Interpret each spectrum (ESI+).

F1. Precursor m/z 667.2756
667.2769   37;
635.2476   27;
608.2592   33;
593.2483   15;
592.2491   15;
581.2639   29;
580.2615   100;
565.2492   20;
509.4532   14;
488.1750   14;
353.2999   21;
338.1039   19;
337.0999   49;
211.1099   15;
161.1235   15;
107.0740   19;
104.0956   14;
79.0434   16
Tentative composition C37H39N4O8+. A better scan would help confirm this. tR 496 s.

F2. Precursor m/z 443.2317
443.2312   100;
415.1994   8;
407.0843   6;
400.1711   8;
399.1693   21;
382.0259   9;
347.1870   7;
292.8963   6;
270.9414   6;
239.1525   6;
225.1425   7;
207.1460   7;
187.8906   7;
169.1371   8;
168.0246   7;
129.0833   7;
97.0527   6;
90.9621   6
Fragments: 415.1994 C26H27N2O3+, 399.1693 C25H23N2O3+. Tentative composition C28H31N2O3+. tR 320 s.

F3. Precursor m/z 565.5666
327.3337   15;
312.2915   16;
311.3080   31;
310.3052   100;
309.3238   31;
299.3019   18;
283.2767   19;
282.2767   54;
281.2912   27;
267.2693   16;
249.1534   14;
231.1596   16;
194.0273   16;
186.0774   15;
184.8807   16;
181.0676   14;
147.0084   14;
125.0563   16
Tentative composition C36H73N2O2+. Much of the strong signal is not assigned to this ion. tR 628 s.

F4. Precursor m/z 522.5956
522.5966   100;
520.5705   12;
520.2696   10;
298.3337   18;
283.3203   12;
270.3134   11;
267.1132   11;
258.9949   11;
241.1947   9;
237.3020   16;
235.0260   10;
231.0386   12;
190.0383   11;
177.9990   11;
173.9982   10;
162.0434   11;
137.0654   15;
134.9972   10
Tentative composition C36H76N+. A better scan would help confirm this. Much of the strong signal is not assigned to this ion. tR 626 s.

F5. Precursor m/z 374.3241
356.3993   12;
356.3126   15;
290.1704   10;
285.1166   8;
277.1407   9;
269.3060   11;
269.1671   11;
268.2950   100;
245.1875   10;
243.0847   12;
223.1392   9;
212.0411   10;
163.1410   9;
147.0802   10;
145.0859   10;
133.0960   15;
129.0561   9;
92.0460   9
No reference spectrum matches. No confident formula. Precursor loses H2O to 356.3126. By mass alone: 145.0859 C7H13O3+. tR 425 s.

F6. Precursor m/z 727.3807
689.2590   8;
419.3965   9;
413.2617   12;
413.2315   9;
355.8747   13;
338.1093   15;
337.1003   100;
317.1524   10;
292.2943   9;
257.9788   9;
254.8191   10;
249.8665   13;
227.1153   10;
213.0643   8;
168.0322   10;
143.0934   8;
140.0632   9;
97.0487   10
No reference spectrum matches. Candidate ion formulas, none certain: C34H60N2NaO11S+ 0.08. tR 543 s.

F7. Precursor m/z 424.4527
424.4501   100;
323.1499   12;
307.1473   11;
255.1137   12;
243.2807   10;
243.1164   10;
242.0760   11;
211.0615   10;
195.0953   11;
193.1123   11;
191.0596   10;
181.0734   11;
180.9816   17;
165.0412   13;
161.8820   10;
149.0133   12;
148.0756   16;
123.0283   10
Tentative composition C28H58NO+. A better scan would help confirm this. Much of the strong signal is not assigned to this ion. tR 656 s.

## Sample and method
Species named by the depositors: Porites
MS platform: maXis
Study design: Metabolomics of coral and algal interface samples, with Porites coral listed as the organism. Blanks and pooled QC runs are included.
Method: maXis QTOF
Data set: Coral Interface Metabolomics
Repository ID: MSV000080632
